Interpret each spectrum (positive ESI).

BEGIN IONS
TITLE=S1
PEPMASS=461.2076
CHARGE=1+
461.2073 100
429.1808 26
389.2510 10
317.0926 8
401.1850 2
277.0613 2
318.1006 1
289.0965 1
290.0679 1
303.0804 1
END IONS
Tentative composition C27H29N2O5+. Elutes at 381 s.
Peaks: 277.0613 C16H9N2O3+; 289.0965 C18H13N2O2+; 317.0926 C19H13N2O3+; 429.1808 C26H25N2O4+; 461.2073 C27H29N2O5+ (precursor)

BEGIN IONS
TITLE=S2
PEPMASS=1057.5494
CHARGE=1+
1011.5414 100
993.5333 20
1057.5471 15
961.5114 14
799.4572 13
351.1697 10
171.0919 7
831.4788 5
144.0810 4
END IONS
Precursor loses CH2O2 + H2O to 993.5333. Small ions: 171.0919 C11H11N2+. Formula: undetermined. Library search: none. Elutes at 380 s.

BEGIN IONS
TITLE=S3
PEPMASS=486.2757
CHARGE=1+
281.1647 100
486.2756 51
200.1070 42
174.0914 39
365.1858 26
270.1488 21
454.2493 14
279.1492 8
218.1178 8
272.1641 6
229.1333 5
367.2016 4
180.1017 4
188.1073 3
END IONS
C30H36N3O3+; most likely C30H35N3O3 as [M+H]+. No structure assigned. Elutes at 380 s.
Peaks: 174.0914 C11H12NO+; 200.1070 C13H14NO+; 218.1178 C13H16NO2+; 229.1333 C14H17N2O+; 270.1488 C17H20NO2+; 272.1641 C17H22NO2+; 279.1492 C18H19N2O+; 281.1647 C18H21N2O+; 365.1858 C22H25N2O3+; 454.2493 C29H32N3O2+; 486.2756 C30H36N3O3+ (precursor)

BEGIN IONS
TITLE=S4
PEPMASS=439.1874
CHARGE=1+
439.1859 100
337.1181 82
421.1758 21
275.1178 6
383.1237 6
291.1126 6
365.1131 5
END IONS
Tentative composition C24H27N2O6+. Elutes at 350 s.
Peaks: 275.1178 C18H15N2O+; 291.1126 C18H15N2O2+; 337.1181 C19H17N2O4+; 365.1131 C20H17N2O5+; 383.1237 C20H19N2O6+; 421.1758 C24H25N2O5+; 439.1859 C24H27N2O6+ (precursor)

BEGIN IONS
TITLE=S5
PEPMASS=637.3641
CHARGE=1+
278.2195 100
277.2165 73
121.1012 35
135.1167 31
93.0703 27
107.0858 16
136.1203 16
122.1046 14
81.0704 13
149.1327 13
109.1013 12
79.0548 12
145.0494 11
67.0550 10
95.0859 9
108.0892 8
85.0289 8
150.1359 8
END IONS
Small ions: 149.1327 C11H17+, 145.0494 C6H9O4+, 135.1167 C10H15+, 121.1012 C9H13+, 109.1013 C8H13+, 107.0858 C8H11+, 95.0859 C7H11+, 93.0703 C7H9+, 85.0289 C4H5O2+, 79.0548 C6H7+. Formula candidates: C40H49N2O5+ (score 0.28, explains 73%). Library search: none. Elutes at 370 s.

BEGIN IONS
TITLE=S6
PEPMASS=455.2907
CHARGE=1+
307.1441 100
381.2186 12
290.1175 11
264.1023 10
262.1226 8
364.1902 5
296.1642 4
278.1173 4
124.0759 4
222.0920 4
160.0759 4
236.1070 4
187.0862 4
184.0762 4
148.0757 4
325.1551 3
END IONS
Tentative composition C27H39N2O4+. Much of the strong signal is not assigned to this ion. Elutes at 383 s.

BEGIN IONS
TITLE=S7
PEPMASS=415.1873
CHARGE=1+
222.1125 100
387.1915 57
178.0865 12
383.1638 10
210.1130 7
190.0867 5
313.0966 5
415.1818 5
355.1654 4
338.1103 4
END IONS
C22H27N2O6+; most likely C22H26N2O6 as [M+H]+. No structure assigned. Elutes at 408 s.
Peaks: 178.0865 C10H12NO2+; 190.0867 C11H12NO2+; 210.1130 C11H16NO3+; 222.1125 C12H16NO3+; 313.0966 C20H13N2O2+; 387.1915 C21H27N2O5+; 415.1818 C22H27N2O6+ (precursor)

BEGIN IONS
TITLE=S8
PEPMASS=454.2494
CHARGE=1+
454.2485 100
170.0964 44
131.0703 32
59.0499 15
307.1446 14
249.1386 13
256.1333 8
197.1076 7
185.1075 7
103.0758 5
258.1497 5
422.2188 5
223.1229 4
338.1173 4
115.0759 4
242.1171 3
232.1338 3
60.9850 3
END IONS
Small ions: 170.0964 C12H12N+, 131.0703 C6H11O3+, 115.0759 C6H11O2+, 103.0758 C5H11O2+. Formula: undetermined. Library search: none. Elutes at 393 s.

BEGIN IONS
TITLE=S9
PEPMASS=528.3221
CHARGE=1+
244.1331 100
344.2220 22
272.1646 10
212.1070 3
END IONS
Formula candidates: C33H42N3O3+ (score 0.47, explains 95%). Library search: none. Elutes at 441 s.

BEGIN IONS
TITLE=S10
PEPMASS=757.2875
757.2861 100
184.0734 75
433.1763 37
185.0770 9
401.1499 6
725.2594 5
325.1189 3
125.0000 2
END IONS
Formula candidates: C43H41N4O9+ (score 0.10, explains 77%). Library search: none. Elutes at 410 s.

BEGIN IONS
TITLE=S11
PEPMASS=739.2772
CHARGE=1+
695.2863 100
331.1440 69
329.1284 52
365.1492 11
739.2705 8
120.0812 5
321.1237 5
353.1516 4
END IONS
Precursor loses CO2 to 695.2863. Small ions: 120.0812 C8H10N+. Formula: undetermined. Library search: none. Elutes at 370 s.

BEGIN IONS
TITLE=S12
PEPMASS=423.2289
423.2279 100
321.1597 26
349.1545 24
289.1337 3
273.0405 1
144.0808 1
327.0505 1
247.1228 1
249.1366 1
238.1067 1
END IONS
C25H31N2O4+; most likely C25H30N2O4 as [M+H]+. No structure assigned. Elutes at 356 s.
Peaks: 144.0808 C10H10N+; 289.1337 C19H17N2O+; 321.1597 C20H21N2O2+; 349.1545 C21H21N2O3+; 423.2279 C25H31N2O4+ (precursor)

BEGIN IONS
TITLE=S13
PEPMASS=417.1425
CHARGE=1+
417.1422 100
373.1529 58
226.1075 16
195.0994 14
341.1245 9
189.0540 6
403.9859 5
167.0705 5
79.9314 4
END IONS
Precursor loses CO2 to 373.1529. Small ions: 167.0705 C9H11O3+. Formula candidates: C22H22N2NaO5+ (score 0.13, explains 75%). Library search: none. Elutes at 418 s.

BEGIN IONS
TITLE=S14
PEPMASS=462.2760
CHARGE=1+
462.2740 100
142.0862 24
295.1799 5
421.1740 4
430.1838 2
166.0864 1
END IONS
Small ions: 142.0862 C7H12NO2+. Formula candidates: C28H36N3O3+ (score 0.15, explains 68%). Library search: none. Elutes at 349 s.

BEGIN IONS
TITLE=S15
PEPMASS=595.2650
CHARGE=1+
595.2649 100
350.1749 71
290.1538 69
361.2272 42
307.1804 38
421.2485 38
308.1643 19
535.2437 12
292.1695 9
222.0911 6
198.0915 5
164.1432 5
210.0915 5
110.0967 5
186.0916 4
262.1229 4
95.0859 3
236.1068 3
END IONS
Precursor loses C2H4O2 to 535.2437. Small ions: 164.1432 C11H18N+, 110.0967 C7H12N+. Formula candidates: C32H39N2O9+ (score 0.21, explains 100%). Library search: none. Elutes at 440 s.

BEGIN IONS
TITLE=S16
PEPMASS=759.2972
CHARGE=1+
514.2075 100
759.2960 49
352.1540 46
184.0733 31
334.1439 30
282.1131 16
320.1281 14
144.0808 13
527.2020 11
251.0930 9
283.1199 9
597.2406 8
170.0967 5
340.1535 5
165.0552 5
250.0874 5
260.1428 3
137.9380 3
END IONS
Small ions: 170.0967 C12H12N+, 144.0808 C10H10N+. Formula: undetermined. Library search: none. Elutes at 375 s.

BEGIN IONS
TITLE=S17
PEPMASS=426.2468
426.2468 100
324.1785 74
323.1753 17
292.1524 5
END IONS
The ion is C25H33N2O4+. What was isolated is the M+1 isotope of that ion. Elutes at 359 s.

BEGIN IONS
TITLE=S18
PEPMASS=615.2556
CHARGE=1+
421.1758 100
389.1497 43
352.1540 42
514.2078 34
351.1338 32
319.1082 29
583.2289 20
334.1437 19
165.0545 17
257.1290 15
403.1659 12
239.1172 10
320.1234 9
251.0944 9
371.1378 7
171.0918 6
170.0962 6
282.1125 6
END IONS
Precursor loses CH4O to 583.2289. Small ions: 171.0918 C11H11N2+, 170.0962 C12H12N+. Formula: undetermined. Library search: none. Elutes at 404 s.

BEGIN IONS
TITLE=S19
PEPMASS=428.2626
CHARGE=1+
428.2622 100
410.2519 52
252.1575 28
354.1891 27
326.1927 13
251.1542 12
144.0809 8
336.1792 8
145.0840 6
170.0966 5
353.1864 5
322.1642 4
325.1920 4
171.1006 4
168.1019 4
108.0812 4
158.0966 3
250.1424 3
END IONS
Tentative composition C25H35N2O4+. What was isolated is the M+1 isotope of that ion. Elutes at 358 s.

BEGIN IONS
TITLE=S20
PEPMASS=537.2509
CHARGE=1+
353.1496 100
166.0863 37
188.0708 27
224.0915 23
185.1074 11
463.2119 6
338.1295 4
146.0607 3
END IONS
Formula candidates: C30H38N2O5P+ (score 0.11, explains 88%). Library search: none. Elutes at 387 s.

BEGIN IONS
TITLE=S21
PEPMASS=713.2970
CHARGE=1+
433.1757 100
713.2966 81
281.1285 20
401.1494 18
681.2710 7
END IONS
Tentative composition C42H41N4O7+. Elutes at 439 s.
Peaks: 281.1285 C17H17N2O2+; 401.1494 C24H21N2O4+; 433.1757 C25H25N2O5+; 681.2710 C41H37N4O6+; 713.2966 C42H41N4O7+ (precursor)

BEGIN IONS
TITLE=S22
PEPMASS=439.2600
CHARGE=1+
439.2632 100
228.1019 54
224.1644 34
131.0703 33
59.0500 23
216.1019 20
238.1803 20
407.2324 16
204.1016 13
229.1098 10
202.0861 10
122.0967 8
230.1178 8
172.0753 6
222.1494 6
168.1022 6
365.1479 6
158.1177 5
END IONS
Small ions: 168.1022 C9H14NO2+, 158.1177 C8H16NO2+, 131.0703 C6H11O3+, 122.0967 C8H12N+. Formula candidates: C26H35N2O4+ (score 0.23, explains 86%). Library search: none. Elutes at 374 s.

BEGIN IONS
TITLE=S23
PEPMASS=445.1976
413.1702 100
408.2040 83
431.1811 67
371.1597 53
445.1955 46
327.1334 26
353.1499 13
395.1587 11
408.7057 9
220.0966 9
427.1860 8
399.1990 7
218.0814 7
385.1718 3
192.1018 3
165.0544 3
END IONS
C23H29N2O7+; most likely C23H28N2O7 as [M+H]+. No structure assigned. Likely class: Indoles and derivatives. Elutes at 373 s.
Peaks: 218.0814 C12H12NO3+; 220.0966 C12H14NO3+; 327.1334 C18H19N2O4+; 353.1499 C20H21N2O4+; 371.1597 C20H23N2O5+; 413.1702 C22H25N2O6+; 427.1860 C23H27N2O6+; 431.1811 C22H27N2O7+; 445.1955 C23H29N2O7+ (precursor)

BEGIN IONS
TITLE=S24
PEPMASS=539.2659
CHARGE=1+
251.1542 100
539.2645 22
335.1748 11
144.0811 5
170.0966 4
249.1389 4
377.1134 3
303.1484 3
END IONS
C32H35N4O4+; most likely C32H34N4O4 as [M+H]+. No structure assigned. Elutes at 369 s.
Candidates for C32H34N4O4 [M+H]+, with the chance of each: CC=C1CN2CCc3c([nH]c4ccccc34)C2CC1C(C(=O)OC)C1NC(C(=O)O)Cc2c1[nH]c1ccccc21 (in silico), p=15%; other, p=85%
Peaks: 144.0811 C10H10N+; 170.0966 C12H12N+; 251.1542 C17H19N2+; 335.1748 C21H23N2O2+; 539.2645 C32H35N4O4+ (precursor)

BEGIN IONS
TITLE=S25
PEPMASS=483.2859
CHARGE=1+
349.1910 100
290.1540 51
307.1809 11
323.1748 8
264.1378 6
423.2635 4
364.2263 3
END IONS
Formula candidates: C28H39N2O5+ (score 0.85, explains 90%). Assuming C28H39N2O5+: assigned ions: 349.1910 C22H25N2O2+, 323.1748 C20H23N2O2+, 307.1809 C20H23N2O+, 290.1540 C20H20NO+, 264.1378 C18H18NO+. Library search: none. Elutes at 376 s.

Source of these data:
Organism or sample type: Hedera canariensis
Acquired on: Orbitrap Fusion
Setting: botanical garden, adult live plants
Material: leaf
Project: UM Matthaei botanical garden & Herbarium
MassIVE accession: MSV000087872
